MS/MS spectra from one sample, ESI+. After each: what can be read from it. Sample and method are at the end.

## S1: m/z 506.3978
m/z 81.070:696 = C6H9+; 83.086:322 = C6H11+; 93.070:288 = C7H9+; 95.086:892 = C7H11+; 107.086:281 = C8H11+; 109.101:403 = C8H13+; 119.086:254 = C9H11+; 121.101:445 = C9H13+; 161.133:515 = C12H17+; 207.102:295; 389.342:430 = C26H45O2+ (C3H12KNO lost); 403.357:465 = C27H47O2+ (C2H10KNO lost); 421.367:1000 = C27H49O3+ (C2H8KN lost); 457.344:557 = C28H50KO2+ (CH7NO lost)
Interpretation: Best ion formula, uncertain: C29H57KNO3+. This ion alone may not settle the call. It comes off at 13.0 min.

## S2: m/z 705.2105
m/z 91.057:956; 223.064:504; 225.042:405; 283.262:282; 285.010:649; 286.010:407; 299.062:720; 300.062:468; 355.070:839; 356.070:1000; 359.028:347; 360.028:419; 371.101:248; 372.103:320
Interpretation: Reads as siloxane background ion. It comes off at 12.9 min.

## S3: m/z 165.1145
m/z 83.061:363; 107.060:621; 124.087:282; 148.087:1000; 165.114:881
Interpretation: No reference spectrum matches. Formula: undetermined. Precursor loses NH3 to 148.087. Small ions: 148.087 C8H10N3+, 124.087 C6H10N3+, 107.060 C6H7N2+, 83.061 C4H7N2+. It comes off at 13.1 min.

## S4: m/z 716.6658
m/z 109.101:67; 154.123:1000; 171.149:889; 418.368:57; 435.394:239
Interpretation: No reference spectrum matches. Ranked ion formulas (unconfirmed): C45H86N3O3+ (score 0.35, explains 100%). Small ions: 171.149 C9H19N2O+, 154.123 C9H16NO+, 109.101 C8H13+. It comes off at 12.7 min.

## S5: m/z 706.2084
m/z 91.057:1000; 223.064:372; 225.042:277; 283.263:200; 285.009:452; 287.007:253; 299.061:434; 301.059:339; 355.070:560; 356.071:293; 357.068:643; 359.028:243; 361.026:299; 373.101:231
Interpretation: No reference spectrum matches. Formula: undetermined. It comes off at 12.9 min.

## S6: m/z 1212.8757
m/z 85.101:139 = C6H13+; 87.044:258 = C4H7O2+; 89.060:1000 = C4H9O2+; 111.117:62 = C8H15+; 117.091:125 = C6H13O2+; 133.086:469 = C6H13O3+; 177.112:185 = C8H17O4+; 321.253:62; 496.848:60; 513.996:61; 524.466:64; 739.879:65; 749.764:59; 1043.745:62
Interpretation: [M+NH4]+ of C60H122O22; a weak lead is CCCCCCCCCCCCCCCCCCOCCOCCOCCOCCOCCOCCOCCOCCOCCOCCOCCOCCOCCOCCOCCOCCOCCOCCOCCOCCOCCO or something close to it. It comes off at 12.5 min.
Structure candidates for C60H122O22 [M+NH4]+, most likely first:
- 0.42 CCCCCCCCCCCCCCCCCCOCCOCCOCCOCCOCCOCCOCCOCCOCCOCCOCCOCCOCCOCCOCCOCCOCCOCCOCCOCCOCCO
- 0.58 something else

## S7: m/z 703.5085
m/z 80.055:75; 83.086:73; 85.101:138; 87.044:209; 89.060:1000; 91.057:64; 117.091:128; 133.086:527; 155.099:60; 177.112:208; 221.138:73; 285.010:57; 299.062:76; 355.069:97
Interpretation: Reads as siloxane background ion. This scan alone may not settle the call. It comes off at 12.9 min.

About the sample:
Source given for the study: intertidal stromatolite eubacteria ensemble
Instrument: Q Exactive
Preparation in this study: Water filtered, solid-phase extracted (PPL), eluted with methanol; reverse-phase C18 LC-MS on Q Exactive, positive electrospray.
Site: S9
Material: pool water (dissolved organic matter)
Setting: marine water
Method: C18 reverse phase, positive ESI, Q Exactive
Extract: methanol (100%)
Data set: South African (Nov 2018) stromatolites Dissolved Organic Matter analysis of Schoenmakerskop barrage pool
Repository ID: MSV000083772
